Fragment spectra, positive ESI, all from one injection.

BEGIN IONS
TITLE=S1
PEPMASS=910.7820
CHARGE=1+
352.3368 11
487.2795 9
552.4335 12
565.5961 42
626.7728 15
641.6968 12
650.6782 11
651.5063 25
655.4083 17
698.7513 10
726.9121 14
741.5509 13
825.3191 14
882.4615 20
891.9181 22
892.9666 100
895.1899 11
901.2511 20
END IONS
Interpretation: Best ion formula, uncertain: C58H104NO6+. Elutes at 4242 s.

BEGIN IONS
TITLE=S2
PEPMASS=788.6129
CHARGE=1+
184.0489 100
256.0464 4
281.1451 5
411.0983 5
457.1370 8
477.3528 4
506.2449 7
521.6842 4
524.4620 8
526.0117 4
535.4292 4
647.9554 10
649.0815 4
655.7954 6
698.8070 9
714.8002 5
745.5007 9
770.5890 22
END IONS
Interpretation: Best ion formula, uncertain: C44H87NO8P+. Class: Glycerophospholipids. Elutes at 4259 s.

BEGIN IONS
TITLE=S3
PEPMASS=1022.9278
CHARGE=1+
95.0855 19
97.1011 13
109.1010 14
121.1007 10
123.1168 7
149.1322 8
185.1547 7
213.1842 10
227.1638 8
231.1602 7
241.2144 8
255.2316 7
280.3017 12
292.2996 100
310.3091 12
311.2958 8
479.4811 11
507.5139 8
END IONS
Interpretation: Probably HexCer 57:1;O2, C63H123NO8, as [M+H]+. Elutes at 4312 s.
Assigned peaks: 95.0855 C7H11+; 97.1011 C7H13+; 109.1010 C8H13+; 121.1007 C9H13+; 123.1168 C9H15+; 149.1322 C11H17+; 213.1842 C13H25O2+; 227.1638 C13H23O3+; 231.1602 C12H23O4+; 255.2316 C16H31O2+; 292.2996 C20H38N+; 310.3091 C20H40NO+; 311.2958 C20H39O2+; 479.4811 C32H63O2+; 507.5139 C34H67O2+

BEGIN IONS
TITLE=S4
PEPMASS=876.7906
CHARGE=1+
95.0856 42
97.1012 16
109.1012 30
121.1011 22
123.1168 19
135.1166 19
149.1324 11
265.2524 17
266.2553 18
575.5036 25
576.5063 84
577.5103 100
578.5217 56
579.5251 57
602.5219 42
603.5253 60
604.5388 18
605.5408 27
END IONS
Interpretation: Fragments with one fitting formula: 149.1324 C11H17+, 135.1166 C10H15+, 123.1168 C9H15+, 121.1011 C9H13+, 109.1012 C8H13+, 97.1012 C7H13+, 95.0856 C7H11+. Elutes at 4242 s.

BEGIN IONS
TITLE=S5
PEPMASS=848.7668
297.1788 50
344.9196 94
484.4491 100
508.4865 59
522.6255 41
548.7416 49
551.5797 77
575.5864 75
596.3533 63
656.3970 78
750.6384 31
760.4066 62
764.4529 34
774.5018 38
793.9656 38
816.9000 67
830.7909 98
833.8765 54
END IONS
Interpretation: Best ion formula, uncertain: C53H102NO6+. Elutes at 4260 s.

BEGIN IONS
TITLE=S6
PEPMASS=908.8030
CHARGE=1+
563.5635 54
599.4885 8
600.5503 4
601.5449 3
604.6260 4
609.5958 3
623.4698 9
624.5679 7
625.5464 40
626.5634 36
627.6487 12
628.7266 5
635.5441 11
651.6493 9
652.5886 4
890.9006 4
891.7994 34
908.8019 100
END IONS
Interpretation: Best ion formula, uncertain: C59H106NO5+. Another ion of the same compound would help confirm this. Elutes at 4293 s.
Assigned peaks: 599.4885 C38H65NO4+•; 609.5958 C43H77O+; 626.5634 C42H74O3+•; 652.5886 C40H78NO5+; 891.7994 C59H105NO4+•; 908.8019 precursor

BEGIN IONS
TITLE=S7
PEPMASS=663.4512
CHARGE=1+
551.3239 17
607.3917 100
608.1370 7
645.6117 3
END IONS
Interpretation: Tentatively Tris(2,4-di-tert-butylphenyl)phosphate, CC(C)(C)c1ccc(OP(=O)(Oc2ccc(C(C)(C)C)cc2C(C)(C)C)Oc2ccc(C(C)(C)C)cc2C(C)(C)C)c(C(C)(C)C)c1 or a related isomer (C42H63O4P, [M+H]+). Class: Organic phosphoric acids and derivatives. Elutes at 4271 s.
Ranked candidates for C42H63O4P [M+H]+: Tris(2,4-di-tert-butylphenyl)phosphate, CC(C)(C)c1ccc(OP(=O)(Oc2ccc(C(C)(C)C)cc2C(C)(C)C)Oc2ccc(C(C)(C)C)cc2C(C)(C)C)c(C(C)(C)C)c1: 38%; none of these: 62%
Assigned peaks: 607.3917 C38H56O4P+ loss of C4H8

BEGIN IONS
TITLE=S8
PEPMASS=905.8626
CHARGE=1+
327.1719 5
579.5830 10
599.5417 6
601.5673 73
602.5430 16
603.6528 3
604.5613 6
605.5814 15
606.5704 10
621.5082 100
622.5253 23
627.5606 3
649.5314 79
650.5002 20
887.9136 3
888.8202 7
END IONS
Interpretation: Best ion formula, uncertain: C57H113N2O5+. Another ion of the same compound would help confirm this. Elutes at 4281 s.

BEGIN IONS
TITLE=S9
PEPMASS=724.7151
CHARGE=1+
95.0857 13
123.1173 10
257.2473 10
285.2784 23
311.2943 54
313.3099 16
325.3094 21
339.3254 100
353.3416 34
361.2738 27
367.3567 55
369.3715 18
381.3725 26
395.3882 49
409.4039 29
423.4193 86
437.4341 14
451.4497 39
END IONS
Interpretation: Tentatively 2-hexadecanoyloxytetradecyl hexadecanoate, CCCCCCCCCCCCCCCC(=O)OCC(CCCCCCCCCCCC)OC(=O)CCCCCCCCCCCCCCC or a related isomer (C46H90O4, [M+NH4]+). Elutes at 4316 s.
Assigned peaks: 95.0857 C7H11+; 123.1173 C9H15+; 257.2473 C16H33O2+; 285.2784 C18H37O2+; 311.2943 C20H39O2+; 313.3099 C20H41O2+; 325.3094 C21H41O2+; 339.3254 C22H43O2+; 353.3416 C23H45O2+; 367.3567 C24H47O2+; 369.3715 C24H49O2+; 381.3725 C25H49O2+; 395.3882 C26H51O2+; 409.4039 C27H53O2+; 423.4193 C28H55O2+; 437.4341 C29H57O2+; 451.4497 C30H59O2+

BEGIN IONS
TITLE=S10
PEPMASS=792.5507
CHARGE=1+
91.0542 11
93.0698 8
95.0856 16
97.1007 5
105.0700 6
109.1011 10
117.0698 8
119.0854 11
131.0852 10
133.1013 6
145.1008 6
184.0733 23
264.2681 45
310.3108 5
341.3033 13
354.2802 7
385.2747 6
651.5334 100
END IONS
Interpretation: Composition C45H79NO8P+; not identified further. Class: Glycerophospholipids. Elutes at 4256 s.
Assigned peaks: 91.0542 C7H7+; 93.0698 C7H9+; 95.0856 C7H11+; 97.1007 C7H13+; 105.0700 C8H9+; 109.1011 C8H13+; 117.0698 C9H9+; 119.0854 C9H11+; 131.0852 C10H11+; 133.1013 C10H13+; 145.1008 C11H13+; 184.0733 C5H15NO4P+; 264.2681 C18H34N+; 310.3108 C20H40NO+; 341.3033 C21H41O3+; 354.2802 C24H36NO+; 385.2747 C25H37O3+

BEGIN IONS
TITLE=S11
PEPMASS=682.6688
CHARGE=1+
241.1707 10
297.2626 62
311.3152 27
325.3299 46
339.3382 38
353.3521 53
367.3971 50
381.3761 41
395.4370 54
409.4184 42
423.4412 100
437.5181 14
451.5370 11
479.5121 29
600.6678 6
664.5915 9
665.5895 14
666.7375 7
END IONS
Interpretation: Best ion formula, uncertain: C43H88NO4+. Much of the strong signal is not assigned to this ion. Elutes at 4239 s.

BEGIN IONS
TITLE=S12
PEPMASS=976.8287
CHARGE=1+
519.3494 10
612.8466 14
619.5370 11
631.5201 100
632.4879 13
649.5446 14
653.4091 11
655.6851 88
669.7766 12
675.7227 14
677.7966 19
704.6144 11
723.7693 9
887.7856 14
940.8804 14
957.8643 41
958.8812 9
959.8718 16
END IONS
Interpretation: Best ion formula, uncertain: C63H110NO6+. Elutes at 4268 s.

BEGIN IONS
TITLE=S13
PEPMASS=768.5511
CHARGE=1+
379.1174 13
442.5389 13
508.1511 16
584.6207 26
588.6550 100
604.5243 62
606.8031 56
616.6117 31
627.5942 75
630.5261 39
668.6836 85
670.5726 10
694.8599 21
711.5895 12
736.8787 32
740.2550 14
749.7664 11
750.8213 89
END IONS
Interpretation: Best ion formula, uncertain: C43H79NO8P+. Elutes at 4311 s.

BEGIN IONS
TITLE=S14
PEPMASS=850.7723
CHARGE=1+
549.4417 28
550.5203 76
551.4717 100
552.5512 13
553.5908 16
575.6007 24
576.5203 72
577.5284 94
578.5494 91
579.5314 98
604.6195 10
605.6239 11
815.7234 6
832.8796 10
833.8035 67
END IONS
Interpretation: Best ion formula, uncertain: C53H102NO6+. The selected precursor is its M+2 isotope peak. Elutes at 4238 s.

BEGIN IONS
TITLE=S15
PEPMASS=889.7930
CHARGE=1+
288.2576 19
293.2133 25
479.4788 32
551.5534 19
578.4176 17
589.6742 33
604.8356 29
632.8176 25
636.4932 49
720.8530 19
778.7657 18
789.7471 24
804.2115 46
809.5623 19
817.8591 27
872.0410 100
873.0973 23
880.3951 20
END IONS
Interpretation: Best ion formula, uncertain: C55H105N2O6+. Another ion of the same compound would help confirm this. Elutes at 4247 s.

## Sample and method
Sample origin: Mus musculus
MS platform: LTQ Orbitrap Velos
This injection: time: 2 days; treatment: West Nile virus E218A mutant; extract: MPLEx chloroform/methanol, lipid phase; method: LC-MS/MS lipidomics, positive mode, C18 150 mm; material: brain cortex; strain: C57BL/6J
Study: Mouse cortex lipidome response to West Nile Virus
